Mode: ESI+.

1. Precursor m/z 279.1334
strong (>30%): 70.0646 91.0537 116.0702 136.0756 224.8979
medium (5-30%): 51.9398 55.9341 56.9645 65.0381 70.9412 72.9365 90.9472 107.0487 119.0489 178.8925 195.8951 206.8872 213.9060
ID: Likely tyrosyl-proline, NC(Cc1ccc(O)cc1)C(=O)N1CCCC1C(=O)O or a close isomer (C14H18N2O4, [M+H]+). Likely class: Carboxylic acids and derivatives. Confidence 0.77.
Candidates for C14H18N2O4 [M+H]+, with the chance of each: tyrosyl-proline, NC(Cc1ccc(O)cc1)C(=O)N1CCCC1C(=O)O, p=0.33; not listed, p=0.67
Annotated peaks: 136.0756 C8H10NO+; 119.0489 C8H7O+; 116.0702 C5H10NO2+; 107.0487 C7H7O+; 91.0537 C7H7+; 70.0646 C4H8N+; 65.0381 C5H5+

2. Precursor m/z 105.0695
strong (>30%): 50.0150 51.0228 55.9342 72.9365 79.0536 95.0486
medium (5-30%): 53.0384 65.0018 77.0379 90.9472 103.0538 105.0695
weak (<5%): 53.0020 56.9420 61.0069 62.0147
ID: Composition C8H9+; not identified further.

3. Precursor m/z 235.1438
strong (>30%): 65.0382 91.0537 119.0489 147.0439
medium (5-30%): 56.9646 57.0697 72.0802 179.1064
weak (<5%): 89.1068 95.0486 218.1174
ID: Tentatively Coumaroyl putrescin, NCCCCNC(=O)C=Cc1ccc(O)cc1 (C13H18N2O2, [M+H]+). Likely class: Cinnamic acids and derivatives. Confidence 0.61.
Candidates for C13H18N2O2 [M+H]+, with the chance of each: Coumaroyl putrescin, NCCCCNC(=O)C=Cc1ccc(O)cc1, p=0.61; not listed, p=0.39
Annotated peaks: 218.1174 C13H16NO2+; 179.1064 C11H15O2+; 147.0439 C9H7O2+; 119.0489 C8H7O+; 91.0537 C7H7+; 89.1068 C4H13N2+; 72.0802 C4H10N+; 65.0382 C5H5+; 57.0697 C4H9+

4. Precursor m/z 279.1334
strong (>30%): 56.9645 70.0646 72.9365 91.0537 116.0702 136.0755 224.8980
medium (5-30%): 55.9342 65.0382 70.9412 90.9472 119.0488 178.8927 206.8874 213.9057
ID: Likely tyrosyl-proline, NC(Cc1ccc(O)cc1)C(=O)N1CCCC1C(=O)O or a close isomer (C14H18N2O4, [M+H]+). Likely class: Carboxylic acids and derivatives. Confidence 0.77.
Candidates for C14H18N2O4 [M+H]+, with the chance of each: tyrosyl-proline, NC(Cc1ccc(O)cc1)C(=O)N1CCCC1C(=O)O, p=0.33; not listed, p=0.67
Annotated peaks: 136.0755 C8H10NO+; 119.0488 C8H7O+; 116.0702 C5H10NO2+; 91.0537 C7H7+; 70.0646 C4H8N+; 65.0382 C5H5+

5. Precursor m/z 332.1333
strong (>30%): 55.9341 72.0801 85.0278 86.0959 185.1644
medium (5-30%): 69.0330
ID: Composition C14H22NO8+; not identified further. Likely class: Organooxygen compounds. This scan alone may not settle the call. Confidence 0.98.
Annotated peaks: 85.0278 C4H5O2+; 69.0330 C4H5O+

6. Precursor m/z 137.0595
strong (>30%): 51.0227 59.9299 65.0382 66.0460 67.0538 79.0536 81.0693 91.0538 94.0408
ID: Composition C8H9O2+; not identified further. Confidence 1.00.
Annotated peaks: 94.0408 C6H6O+•; 91.0538 C7H7+; 81.0693 C6H9+; 79.0536 C6H7+; 67.0538 C5H7+; 65.0382 C5H5+; 51.0227 C4H3+

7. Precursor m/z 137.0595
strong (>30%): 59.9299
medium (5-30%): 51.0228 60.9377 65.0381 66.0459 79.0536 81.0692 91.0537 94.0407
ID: Composition C8H9O2+; not identified further. Confidence 1.00.
Annotated peaks: 94.0407 C6H6O+•; 91.0537 C7H7+; 81.0692 C6H9+; 79.0536 C6H7+; 65.0381 C5H5+; 51.0228 C4H3+

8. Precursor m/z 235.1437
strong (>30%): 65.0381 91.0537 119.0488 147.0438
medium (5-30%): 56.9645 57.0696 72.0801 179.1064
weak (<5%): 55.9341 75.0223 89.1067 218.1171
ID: Tentatively Coumaroyl putrescin, NCCCCNC(=O)C=Cc1ccc(O)cc1 (C13H18N2O2, [M+H]+). Likely class: Cinnamic acids and derivatives. Confidence 0.61.
Candidates for C13H18N2O2 [M+H]+, with the chance of each: Coumaroyl putrescin, NCCCCNC(=O)C=Cc1ccc(O)cc1, p=0.61; not listed, p=0.39
Annotated peaks: 218.1171 C13H16NO2+; 179.1064 C11H15O2+; 147.0438 C9H7O2+; 119.0488 C8H7O+; 91.0537 C7H7+; 72.0801 C4H10N+; 65.0381 C5H5+; 57.0696 C4H9+

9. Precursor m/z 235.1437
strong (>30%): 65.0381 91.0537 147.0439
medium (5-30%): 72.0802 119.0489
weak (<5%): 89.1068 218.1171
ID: Tentatively Coumaroyl putrescin, NCCCCNC(=O)C=Cc1ccc(O)cc1 (C13H18N2O2, [M+H]+). Likely class: Cinnamic acids and derivatives. Confidence 0.61.
Candidates for C13H18N2O2 [M+H]+, with the chance of each: Coumaroyl putrescin, NCCCCNC(=O)C=Cc1ccc(O)cc1, p=0.61; not listed, p=0.39
Annotated peaks: 147.0439 C9H7O2+; 119.0489 C8H7O+; 91.0537 C7H7+; 72.0802 C4H10N+; 65.0381 C5H5+

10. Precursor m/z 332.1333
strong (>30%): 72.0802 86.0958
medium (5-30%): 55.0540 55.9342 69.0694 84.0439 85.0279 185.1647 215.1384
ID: Composition C14H22NO8+; not identified further. Likely class: Organooxygen compounds. This scan alone may not settle the call. Confidence 0.97.
Annotated peaks: 85.0279 C4H5O2+; 69.0694 C5H9+; 55.0540 C4H7+

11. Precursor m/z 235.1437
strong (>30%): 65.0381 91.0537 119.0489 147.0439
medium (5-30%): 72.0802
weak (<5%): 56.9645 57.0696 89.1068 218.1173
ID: Tentatively Coumaroyl putrescin, NCCCCNC(=O)C=Cc1ccc(O)cc1 (C13H18N2O2, [M+H]+). Likely class: Cinnamic acids and derivatives. Confidence 0.61.
Candidates for C13H18N2O2 [M+H]+, with the chance of each: Coumaroyl putrescin, NCCCCNC(=O)C=Cc1ccc(O)cc1, p=0.61; not listed, p=0.39
Annotated peaks: 147.0439 C9H7O2+; 119.0489 C8H7O+; 91.0537 C7H7+; 72.0802 C4H10N+; 65.0381 C5H5+

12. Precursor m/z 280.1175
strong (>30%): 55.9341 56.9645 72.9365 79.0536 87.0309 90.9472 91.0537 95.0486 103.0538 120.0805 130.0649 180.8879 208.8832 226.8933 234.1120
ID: Tentative composition C14H18NO5+. Confidence 0.53.
Annotated peaks: 234.1120 C13H16NO3+; 130.0649 C9H8N+; 120.0805 C8H10N+; 103.0538 C8H7+; 95.0486 C6H7O+; 91.0537 C7H7+; 79.0536 C6H7+

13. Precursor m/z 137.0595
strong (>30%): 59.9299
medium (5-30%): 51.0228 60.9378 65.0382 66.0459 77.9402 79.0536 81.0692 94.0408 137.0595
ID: Composition C8H9O2+; not identified further. Much of the strong signal is not assigned to this ion.

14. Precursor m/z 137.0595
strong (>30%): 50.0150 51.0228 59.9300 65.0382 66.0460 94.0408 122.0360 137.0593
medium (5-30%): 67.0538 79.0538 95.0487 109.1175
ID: Composition C8H9O2+; not identified further. Confidence 1.00.
Annotated peaks: 137.0593 C8H9O2+ precursor; 122.0360 C7H6O2+•; 95.0487 C6H7O+; 94.0408 C6H6O+•; 79.0538 C6H7+; 67.0538 C5H7+; 65.0382 C5H5+; 51.0228 C4H3+; 50.0150 C4H2+•

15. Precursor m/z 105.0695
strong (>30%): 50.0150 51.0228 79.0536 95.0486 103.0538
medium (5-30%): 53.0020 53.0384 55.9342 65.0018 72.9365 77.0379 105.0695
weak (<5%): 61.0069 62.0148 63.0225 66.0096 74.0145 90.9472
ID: Composition C8H9+; not identified further. Confidence 0.93.
Annotated peaks: 105.0695 C8H9+ precursor; 79.0536 C6H7+; 77.0379 C6H5+; 53.0384 C4H5+; 51.0228 C4H3+; 50.0150 C4H2+•
